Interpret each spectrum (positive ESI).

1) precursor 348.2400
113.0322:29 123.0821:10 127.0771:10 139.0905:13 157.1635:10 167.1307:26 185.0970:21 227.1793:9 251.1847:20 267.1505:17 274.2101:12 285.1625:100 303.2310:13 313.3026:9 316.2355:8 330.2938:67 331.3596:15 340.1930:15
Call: Ion formula probably C17H34NO6+. This scan alone may not settle the call. Some main peaks are unassigned, so the spectrum may be mixed. Eluted at 255 s.

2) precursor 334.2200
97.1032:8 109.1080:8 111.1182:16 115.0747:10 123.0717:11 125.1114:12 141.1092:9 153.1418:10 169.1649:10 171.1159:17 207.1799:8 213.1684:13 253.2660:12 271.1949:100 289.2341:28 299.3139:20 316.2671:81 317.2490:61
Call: Fragments with one fitting formula: 111.1182 C8H15+. Eluted at 256 s.

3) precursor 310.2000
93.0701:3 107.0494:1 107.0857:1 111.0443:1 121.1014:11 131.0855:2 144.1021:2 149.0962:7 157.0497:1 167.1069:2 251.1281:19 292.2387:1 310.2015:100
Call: Ion formula probably C17H28NO4+. Class: Fatty Acyls. Eluted at 259 s.

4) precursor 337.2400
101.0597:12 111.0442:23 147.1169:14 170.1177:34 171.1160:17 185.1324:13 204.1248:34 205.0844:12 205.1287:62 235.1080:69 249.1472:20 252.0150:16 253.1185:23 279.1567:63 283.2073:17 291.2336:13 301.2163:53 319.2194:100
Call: Precursor loses CH2O2 to 291.2336, 3 H2O to 283.2073. Fragments with one fitting formula: 147.1169 C11H15+. Eluted at 259 s.

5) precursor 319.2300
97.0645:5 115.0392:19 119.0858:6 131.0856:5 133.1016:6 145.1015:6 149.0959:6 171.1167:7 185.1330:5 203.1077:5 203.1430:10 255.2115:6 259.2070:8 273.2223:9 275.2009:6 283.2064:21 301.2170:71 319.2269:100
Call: Fragments with one fitting formula: 119.0858 C9H11+, 115.0392 C5H7O3+. Eluted at 260 s.

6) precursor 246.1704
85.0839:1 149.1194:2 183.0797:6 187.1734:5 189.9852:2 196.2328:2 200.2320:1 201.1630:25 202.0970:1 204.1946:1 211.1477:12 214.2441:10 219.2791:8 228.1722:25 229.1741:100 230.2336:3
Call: Ion formula probably C12H24NO4+. This scan alone may not settle the call. Some main peaks are unassigned, so the spectrum may be mixed. Eluted at 264 s.

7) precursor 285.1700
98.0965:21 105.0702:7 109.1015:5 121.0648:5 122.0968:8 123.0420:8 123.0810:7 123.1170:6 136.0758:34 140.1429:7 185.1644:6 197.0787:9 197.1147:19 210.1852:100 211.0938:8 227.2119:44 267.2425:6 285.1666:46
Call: Ion formula probably C15H25O5+. This scan alone may not settle the call. Some main peaks are unassigned, so the spectrum may be mixed. Eluted at 265 s.

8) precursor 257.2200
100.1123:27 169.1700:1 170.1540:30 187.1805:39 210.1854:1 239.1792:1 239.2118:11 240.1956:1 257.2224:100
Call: Main product ions: 187.1805 C10H23N2O+, 170.1540 C10H20NO+, 100.1123 C6H14N+. Ion C14H29N2O2+, likely [M+H]+ of C14H28N2O2; structure open. Eluted at 266 s.
Candidates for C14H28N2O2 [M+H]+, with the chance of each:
N-[6-(butanoylamino)hexyl]butanamide, CCCC(=O)NCCCCCCNC(=O)CCC (0.30)
something else (0.70)

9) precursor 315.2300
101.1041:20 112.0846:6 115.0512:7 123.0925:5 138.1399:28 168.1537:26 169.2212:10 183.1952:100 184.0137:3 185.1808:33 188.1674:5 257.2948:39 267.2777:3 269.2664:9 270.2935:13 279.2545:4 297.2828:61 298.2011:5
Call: Ion formula probably C16H31N2O4+. This scan alone may not settle the call. Some main peaks are unassigned, so the spectrum may be mixed. Eluted at 268 s.

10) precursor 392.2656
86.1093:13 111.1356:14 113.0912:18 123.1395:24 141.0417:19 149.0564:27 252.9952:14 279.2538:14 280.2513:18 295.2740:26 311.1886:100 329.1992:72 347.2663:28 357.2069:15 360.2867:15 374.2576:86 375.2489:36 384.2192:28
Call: The ion is C19H38NO7+. This scan alone may not settle the call. Some main peaks are unassigned, so the spectrum may be mixed. Eluted at 273 s.

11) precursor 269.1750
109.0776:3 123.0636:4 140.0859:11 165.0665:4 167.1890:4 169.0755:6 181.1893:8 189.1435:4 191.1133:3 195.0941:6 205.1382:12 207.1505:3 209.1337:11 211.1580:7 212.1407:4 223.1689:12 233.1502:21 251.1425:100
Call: The ion is C15H25O4+. This scan alone may not settle the call. Some main peaks are unassigned, so the spectrum may be mixed. Eluted at 273 s.

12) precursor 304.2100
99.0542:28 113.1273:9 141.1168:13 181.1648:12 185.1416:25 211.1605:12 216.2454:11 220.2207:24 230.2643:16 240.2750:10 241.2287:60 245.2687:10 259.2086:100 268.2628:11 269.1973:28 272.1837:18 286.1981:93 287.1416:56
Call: Precursor loses CH4O to 272.1837. Eluted at 275 s.

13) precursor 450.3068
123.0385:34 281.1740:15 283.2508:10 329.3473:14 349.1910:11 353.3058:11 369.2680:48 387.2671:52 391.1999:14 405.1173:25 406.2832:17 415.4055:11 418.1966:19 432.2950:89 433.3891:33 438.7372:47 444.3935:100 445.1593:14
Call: Precursor loses H2O to 432.2950. Eluted at 280 s.

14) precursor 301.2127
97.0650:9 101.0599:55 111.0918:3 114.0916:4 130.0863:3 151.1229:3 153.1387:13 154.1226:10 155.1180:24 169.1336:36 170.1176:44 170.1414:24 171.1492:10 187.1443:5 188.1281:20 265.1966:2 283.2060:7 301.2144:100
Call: Ion formula probably C15H29N2O4+. This spectrum alone may not be enough to confirm it. Eluted at 282 s.

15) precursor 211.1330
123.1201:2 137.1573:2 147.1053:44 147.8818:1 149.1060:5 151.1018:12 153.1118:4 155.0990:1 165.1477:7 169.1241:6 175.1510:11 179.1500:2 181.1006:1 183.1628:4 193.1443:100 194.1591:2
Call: The ion is C12H19O3+. This scan alone may not settle the call. Some main peaks are unassigned, so the spectrum may be mixed. Eluted at 283 s.

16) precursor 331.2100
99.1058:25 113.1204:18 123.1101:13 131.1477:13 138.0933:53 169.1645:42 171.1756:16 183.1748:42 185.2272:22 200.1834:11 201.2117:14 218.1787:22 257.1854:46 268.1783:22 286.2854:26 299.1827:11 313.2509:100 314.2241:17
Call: Precursor loses CH4O to 299.1827. Fragments with one fitting formula: 171.1756 C11H23O+. Eluted at 284 s.

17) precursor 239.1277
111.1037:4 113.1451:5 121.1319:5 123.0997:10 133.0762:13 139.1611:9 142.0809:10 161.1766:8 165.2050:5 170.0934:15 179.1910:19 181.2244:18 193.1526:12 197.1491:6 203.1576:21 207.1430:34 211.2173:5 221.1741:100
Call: The ion is C13H19O4+. This scan alone may not settle the call. Some main peaks are unassigned, so the spectrum may be mixed. Eluted at 286 s.

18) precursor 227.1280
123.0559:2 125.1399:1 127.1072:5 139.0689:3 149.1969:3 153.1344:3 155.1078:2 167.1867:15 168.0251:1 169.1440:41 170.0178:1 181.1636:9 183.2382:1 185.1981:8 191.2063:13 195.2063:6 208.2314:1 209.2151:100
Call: The ion is C12H19O4+. This scan alone may not settle the call. Some main peaks are unassigned, so the spectrum may be mixed. Eluted at 288 s.

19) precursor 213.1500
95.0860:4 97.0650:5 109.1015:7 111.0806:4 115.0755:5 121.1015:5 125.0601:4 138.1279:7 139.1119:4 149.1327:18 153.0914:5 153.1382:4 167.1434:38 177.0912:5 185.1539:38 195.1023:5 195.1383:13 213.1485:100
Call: Ion C12H21O3+, likely [M+H]+ of C12H20O3; structure open. Eluted at 289 s.

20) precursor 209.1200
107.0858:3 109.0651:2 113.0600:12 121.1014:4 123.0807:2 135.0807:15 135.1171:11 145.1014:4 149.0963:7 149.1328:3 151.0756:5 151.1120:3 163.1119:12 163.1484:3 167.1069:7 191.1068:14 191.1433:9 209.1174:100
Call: Unassigned. Eluted at 290 s.

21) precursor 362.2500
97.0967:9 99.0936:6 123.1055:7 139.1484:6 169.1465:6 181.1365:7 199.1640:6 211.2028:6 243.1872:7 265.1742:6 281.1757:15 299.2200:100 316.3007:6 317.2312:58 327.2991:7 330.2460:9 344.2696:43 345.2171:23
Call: Precursor loses CH3NO to 317.2312. Fragments with one fitting formula: 139.1484 C10H19+. Eluted at 291 s.

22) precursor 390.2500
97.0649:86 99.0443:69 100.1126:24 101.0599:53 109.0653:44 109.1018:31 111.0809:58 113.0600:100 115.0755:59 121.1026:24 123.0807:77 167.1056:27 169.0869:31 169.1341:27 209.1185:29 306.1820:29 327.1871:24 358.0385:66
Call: Fragments with one fitting formula: 121.1026 C9H13+, 109.1018 C8H13+, 100.1126 C6H14N+. Eluted at 291 s.

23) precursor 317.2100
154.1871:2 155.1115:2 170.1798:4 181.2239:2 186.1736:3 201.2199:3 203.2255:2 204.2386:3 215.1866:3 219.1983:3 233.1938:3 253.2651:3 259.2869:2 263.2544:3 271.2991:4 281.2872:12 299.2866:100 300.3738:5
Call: The ion is C20H29O3+. This scan alone may not settle the call. Some main peaks are unassigned, so the spectrum may be mixed. Eluted at 293 s.

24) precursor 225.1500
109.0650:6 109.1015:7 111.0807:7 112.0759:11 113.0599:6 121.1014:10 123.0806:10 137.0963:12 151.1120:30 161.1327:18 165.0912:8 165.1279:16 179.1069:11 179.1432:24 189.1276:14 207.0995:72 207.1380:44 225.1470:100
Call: Main product ions: 207.1380 C13H19O2+, 179.1432 C12H19O+, 151.1120 C10H15O+. Ion formula probably C13H21O3+. Eluted at 294 s.

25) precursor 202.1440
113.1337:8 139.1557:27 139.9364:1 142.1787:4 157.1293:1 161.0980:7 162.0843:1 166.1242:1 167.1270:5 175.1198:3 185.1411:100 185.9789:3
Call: Ion formula probably C10H20NO3+. Eluted at 300 s.

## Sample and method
Species: Mus musculus; MERS coronavirus
Instrument: LTQ Orbitrap Velos
Study design: Lipidomics of lungs from hDPP4 transgenic mice infected with mouse-adapted icMERS-CoV at two doses, compared with mock-infected controls, sampled on days 2, 4 and 7. The study is part of a multi-omics compendium of host responses to viral infection.
Strain: C57BL/6J-hDPP4
Dose: 5x10^4 pfu
Time: day 2
Method: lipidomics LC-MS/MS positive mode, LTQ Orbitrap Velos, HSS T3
Material: lung
Treatment: icMERS-CoV MA1 infection, 5x10^4 pfu
Title: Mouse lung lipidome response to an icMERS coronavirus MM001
